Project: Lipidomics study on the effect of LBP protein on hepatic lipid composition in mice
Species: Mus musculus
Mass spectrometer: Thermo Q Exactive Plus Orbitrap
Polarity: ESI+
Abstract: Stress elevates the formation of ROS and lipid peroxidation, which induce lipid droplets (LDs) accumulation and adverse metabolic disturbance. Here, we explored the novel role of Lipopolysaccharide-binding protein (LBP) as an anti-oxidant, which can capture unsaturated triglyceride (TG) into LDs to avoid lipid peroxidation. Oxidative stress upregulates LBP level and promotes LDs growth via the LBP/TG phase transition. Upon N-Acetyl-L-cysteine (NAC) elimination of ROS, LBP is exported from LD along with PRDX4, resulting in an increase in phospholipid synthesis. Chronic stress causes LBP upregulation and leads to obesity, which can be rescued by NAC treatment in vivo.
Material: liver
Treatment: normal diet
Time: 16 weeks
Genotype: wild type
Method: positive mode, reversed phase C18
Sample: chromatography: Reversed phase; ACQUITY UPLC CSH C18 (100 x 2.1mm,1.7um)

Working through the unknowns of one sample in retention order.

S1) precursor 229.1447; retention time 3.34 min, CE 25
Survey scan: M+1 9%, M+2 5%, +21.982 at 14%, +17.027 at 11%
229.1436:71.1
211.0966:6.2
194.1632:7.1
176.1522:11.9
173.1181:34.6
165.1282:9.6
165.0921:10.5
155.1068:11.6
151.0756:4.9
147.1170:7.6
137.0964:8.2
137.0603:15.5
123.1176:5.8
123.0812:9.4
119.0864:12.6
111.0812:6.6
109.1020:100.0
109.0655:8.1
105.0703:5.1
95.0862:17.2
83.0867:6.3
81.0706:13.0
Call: Formula candidates: C12H21O4+, score 0.81. Top candidate: [M+H]+ of C12H20O4. Under C12H21O4+: main product ions: 173.1181 C9H17O3+, 165.1282 C11H17O+, 165.0921 C10H13O2+, 137.0964 C9H13O+, 123.1176 C9H15+, 123.0812 C8H11O+, 119.0864 C9H11+, 111.0812 C7H11O+, 109.1020 C8H13+, 109.0655 C7H9O+, 105.0703 C8H9+, 95.0862 C7H11+, 83.0867 C6H11+, 81.0706 C6H9+. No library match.

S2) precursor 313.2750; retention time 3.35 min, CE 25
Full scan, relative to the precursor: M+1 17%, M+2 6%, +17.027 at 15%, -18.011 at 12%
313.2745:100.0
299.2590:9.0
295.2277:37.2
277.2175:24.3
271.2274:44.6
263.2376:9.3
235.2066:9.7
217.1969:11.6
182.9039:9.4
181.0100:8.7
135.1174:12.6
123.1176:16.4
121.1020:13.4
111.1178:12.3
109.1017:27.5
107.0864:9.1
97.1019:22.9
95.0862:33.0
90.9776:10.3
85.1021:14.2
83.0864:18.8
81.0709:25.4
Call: Ion formula C19H37O3+; adduct and structure open. Confidence 0.99.
Peak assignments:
- 81.0709: C6H9+
- 83.0864: C6H11+
- 85.1021: C6H13+
- 95.0862: C7H11+
- 97.1019: C7H13+
- 107.0864: C8H11+
- 109.1017: C8H13+
- 111.1178: C8H15+
- 121.1020: C9H13+ loss of C10H24O3
- 123.1176: C9H15+ loss of C10H22O3
- 135.1174: C10H15+ loss of C9H22O3
- 217.1969: C16H25+ loss of C3H12O3
- 313.2745: precursor

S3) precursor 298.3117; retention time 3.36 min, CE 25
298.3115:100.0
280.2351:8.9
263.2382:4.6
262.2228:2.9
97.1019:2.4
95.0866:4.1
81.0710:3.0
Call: Ion formula probably C19H40NO+. This spectrum alone may not be enough to confirm it. The spectrum may be mixed.
